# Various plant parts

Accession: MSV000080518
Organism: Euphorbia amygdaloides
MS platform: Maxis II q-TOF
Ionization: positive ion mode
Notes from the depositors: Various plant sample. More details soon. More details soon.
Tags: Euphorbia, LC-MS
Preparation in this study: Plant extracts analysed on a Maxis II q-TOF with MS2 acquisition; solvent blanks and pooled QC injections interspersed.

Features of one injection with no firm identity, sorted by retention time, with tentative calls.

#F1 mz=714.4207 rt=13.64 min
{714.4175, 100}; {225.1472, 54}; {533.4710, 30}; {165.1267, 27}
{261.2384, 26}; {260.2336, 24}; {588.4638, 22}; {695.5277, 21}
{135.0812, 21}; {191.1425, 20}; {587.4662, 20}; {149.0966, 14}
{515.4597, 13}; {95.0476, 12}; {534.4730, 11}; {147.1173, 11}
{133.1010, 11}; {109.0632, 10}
Small ions: 165.1267 C11H17O+. No formula scored well. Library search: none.

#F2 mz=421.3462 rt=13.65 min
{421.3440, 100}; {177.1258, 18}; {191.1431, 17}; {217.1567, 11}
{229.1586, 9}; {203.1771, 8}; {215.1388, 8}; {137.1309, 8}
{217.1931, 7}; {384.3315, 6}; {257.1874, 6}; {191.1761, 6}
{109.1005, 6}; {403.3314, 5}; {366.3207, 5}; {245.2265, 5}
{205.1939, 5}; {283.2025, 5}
Ion formula probably C30H45O+. Possibly formed in the source.

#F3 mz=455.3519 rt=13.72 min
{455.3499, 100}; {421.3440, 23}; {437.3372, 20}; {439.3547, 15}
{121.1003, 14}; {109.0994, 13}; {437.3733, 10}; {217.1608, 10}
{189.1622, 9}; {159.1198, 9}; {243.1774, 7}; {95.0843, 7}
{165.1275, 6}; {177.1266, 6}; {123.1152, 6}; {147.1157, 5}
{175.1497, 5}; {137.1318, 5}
Ion C30H47O3+, likely [M+H]+ of C30H46O3; structure open.

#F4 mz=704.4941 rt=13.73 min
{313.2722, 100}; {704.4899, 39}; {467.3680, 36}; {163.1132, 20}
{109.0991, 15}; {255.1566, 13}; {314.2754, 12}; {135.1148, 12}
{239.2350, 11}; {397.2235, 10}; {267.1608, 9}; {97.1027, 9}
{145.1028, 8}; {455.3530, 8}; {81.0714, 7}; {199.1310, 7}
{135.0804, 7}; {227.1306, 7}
Ion formula probably C37H70NO11+. A better scan would help confirm this.
Peak formulas, by exact mass: 704.4899: C37H70NO11+ precursor; 313.2722: C19H37O3+; 255.1566: C14H23O4+; 239.2350: C16H31O+; 199.1310: C11H19O3+; 135.0804: C9H11O+

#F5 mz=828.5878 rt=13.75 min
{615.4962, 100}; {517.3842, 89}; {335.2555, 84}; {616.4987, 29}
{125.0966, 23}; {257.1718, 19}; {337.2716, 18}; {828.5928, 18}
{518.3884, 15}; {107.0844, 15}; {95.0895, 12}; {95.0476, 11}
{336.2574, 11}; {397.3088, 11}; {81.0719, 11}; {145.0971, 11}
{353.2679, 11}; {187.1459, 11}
Small ions: 107.0844 C8H11+. No formula scored well. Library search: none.

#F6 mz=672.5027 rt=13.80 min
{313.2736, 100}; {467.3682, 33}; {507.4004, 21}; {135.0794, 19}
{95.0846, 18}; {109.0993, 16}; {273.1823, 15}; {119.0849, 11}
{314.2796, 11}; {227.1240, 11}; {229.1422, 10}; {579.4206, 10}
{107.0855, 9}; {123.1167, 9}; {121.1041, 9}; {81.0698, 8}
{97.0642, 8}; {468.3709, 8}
Ion formula probably C37H70NO9+.
Peak formulas, by exact mass: 579.4206: C34H59O7+; 507.4004: C31H55O5+; 313.2736: C22H35N+•; 273.1823: C18H25O2+; 229.1422: C12H21O4+; 135.0794: C9H11O+; 123.1167: C9H15+; 119.0849: C9H11+; 107.0855: C8H11+; 97.0642: C6H9O+; 95.0846: C7H11+; 81.0698: C6H9+

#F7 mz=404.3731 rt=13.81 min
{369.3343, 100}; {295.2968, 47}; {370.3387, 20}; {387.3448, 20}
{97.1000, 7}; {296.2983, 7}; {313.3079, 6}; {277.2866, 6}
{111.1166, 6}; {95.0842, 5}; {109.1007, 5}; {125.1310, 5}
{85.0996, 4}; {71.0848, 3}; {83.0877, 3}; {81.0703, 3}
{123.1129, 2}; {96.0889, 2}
A weak lead: MG 20:0, C23H46O4, [M+NH4]+.
Peak formulas, by exact mass: 387.3448: C23H47O4+; 369.3343: C23H45O3+; 313.3079: C20H41O2+; 295.2968: C20H39O+; 277.2866: C20H37+; 125.1310: C9H17+; 111.1166: C8H15+; 109.1007: C8H13+; 97.1000: C7H13+; 95.0842: C7H11+

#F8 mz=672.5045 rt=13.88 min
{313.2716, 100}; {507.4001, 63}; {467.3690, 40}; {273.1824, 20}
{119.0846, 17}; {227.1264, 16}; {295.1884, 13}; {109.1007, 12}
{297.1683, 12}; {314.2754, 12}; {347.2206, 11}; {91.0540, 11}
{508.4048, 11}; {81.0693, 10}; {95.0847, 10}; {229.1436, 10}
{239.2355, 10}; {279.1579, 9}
Ion C37H70NO9+, likely [M+NH4]+ of C37H66O9; structure open.
Peak formulas, by exact mass: 507.4001: C31H55O5+; 467.3690: C28H51O5+; 347.2206: C21H31O4+; 313.2716: C19H37O3+; 297.1683: C16H25O5+; 295.1884: C17H27O4+; 279.1579: C16H23O4+; 273.1824: C18H25O2+; 239.2355: C16H31O+; 227.1264: C12H19O4+; 119.0846: C9H11+; 109.1007: C8H13+; 95.0847: C7H11+; 91.0540: C7H7+; 81.0693: C6H9+
